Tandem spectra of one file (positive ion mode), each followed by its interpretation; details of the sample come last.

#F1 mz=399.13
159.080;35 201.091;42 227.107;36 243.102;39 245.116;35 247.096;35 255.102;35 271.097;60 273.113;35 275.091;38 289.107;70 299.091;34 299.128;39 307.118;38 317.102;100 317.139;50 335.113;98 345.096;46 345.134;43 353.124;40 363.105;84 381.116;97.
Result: Reads as calcium adduct ion (CaC15H28O8Na+). (p = 0.84). RT = 3.5 min

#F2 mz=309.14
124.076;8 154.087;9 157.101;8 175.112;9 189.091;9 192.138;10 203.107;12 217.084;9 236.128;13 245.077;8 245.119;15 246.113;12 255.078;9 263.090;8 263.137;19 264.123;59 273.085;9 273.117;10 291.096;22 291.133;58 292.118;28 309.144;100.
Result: Reads as calcium adduct ion (CaC10H27N3O3S+). (p = 0.53). RT = 3.5 min

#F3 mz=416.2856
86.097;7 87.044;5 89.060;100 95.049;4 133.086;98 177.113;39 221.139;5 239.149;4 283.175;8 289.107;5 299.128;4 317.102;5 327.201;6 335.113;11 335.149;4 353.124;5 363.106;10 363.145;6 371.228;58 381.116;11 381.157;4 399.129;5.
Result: Fragments with one fitting formula: 89.060 C4H9O2+, 86.097 C5H12N+. RT = 3.5 min

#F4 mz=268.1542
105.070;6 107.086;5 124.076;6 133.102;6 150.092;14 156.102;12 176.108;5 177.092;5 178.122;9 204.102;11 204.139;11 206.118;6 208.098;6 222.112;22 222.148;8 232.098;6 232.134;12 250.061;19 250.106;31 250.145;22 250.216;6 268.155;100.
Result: Fragments with one fitting formula: 156.102 C8H14NO2+, 150.092 C9H12NO+, 124.076 C7H10NO+, 107.086 C8H11+, 105.070 C8H9+. RT = 3.6 min

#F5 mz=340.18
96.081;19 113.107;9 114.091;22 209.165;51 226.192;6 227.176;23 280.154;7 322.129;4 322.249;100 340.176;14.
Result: Fragments with one fitting formula: 114.091 C6H12NO+, 113.107 C6H13N2+, 96.081 C6H10N+. RT = 3.6 min

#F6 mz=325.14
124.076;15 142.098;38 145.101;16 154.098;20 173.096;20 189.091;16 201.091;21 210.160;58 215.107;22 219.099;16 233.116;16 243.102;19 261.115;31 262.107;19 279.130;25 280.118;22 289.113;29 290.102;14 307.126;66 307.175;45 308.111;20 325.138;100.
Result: Fragments with one fitting formula: 154.098 C7H12N3O+, 142.098 C6H12N3O+, 124.076 C7H10NO+. RT = 3.4 min

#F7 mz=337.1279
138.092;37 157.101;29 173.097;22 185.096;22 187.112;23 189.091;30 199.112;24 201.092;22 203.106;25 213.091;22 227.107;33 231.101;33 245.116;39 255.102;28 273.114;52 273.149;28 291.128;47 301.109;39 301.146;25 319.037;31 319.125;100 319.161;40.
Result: Fragments with one fitting formula: 138.092 C8H12NO+. RT = 3.7 min

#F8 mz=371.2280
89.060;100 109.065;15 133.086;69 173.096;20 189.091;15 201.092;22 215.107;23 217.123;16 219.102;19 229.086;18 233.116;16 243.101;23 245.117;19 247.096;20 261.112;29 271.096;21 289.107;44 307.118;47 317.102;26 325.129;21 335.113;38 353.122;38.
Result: Fragments with one fitting formula: 109.065 C7H9O+, 89.060 C4H9O2+. RT = 3.6 min

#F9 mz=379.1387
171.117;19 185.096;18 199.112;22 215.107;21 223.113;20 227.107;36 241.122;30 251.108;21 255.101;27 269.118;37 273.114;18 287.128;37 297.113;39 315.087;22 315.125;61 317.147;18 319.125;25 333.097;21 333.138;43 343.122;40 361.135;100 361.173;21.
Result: Fragments with one fitting formula: 171.117 C13H15+. RT = 3.5 min

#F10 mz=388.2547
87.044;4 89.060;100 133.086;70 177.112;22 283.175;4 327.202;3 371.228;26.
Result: Fragments with one fitting formula: 89.060 C4H9O2+. RT = 3.5 min

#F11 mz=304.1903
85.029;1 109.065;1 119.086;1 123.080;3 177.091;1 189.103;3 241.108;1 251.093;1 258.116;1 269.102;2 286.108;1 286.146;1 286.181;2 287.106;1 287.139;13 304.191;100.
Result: Fragments with one fitting formula: 123.080 C8H11O+, 119.086 C9H11+, 109.065 C7H9O+. RT = 3.5 min

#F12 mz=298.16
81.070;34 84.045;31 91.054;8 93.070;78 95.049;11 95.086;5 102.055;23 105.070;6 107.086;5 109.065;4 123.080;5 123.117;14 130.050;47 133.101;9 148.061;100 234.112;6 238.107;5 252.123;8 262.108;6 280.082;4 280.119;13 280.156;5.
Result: Fragments with one fitting formula: 148.061 C5H10NO4+, 123.117 C9H15+, 123.080 C8H11O+, 107.086 C8H11+, 105.070 C8H9+, 102.055 C4H8NO2+, 95.049 C6H7O+, 93.070 C7H9+, 91.054 C7H7+, 84.045 C4H6NO+, 81.070 C6H9+. RT = 3.6 min

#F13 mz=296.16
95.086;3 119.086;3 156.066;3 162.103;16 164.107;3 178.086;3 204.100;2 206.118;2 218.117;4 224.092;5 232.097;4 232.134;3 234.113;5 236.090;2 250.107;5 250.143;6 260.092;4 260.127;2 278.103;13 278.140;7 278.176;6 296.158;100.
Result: Fragments with one fitting formula: 164.107 C10H14NO+, 162.103 C9H12N3+, 119.086 C9H11+, 95.086 C7H11+. RT = 3.6 min

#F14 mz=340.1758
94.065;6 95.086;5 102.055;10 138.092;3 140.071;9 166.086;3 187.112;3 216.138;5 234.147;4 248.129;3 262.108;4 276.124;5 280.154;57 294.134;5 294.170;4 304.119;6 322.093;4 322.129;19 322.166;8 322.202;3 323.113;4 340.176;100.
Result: Fragments with one fitting formula: 140.071 C7H10NO2+, 138.092 C8H12NO+, 102.055 C4H8NO2+, 95.086 C7H11+, 94.065 C6H8N+. RT = 3.6 min

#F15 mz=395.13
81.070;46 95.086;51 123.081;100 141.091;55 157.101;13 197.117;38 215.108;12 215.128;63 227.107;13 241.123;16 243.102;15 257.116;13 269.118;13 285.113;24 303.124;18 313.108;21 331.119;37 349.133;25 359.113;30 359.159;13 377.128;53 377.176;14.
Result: Fragments with one fitting formula: 141.091 C8H13O2+, 123.081 C8H11O+, 95.086 C7H11+, 81.070 C6H9+. RT = 3.4 min

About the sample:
Source given for the study: environmental samples
Acquired on: Q Exactive
Extract: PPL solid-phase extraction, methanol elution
Material: seawater dissolved organic matter
Method: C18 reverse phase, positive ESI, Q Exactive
Latitude and longitude as deposited: 34.85 N, 121.44 W
Project: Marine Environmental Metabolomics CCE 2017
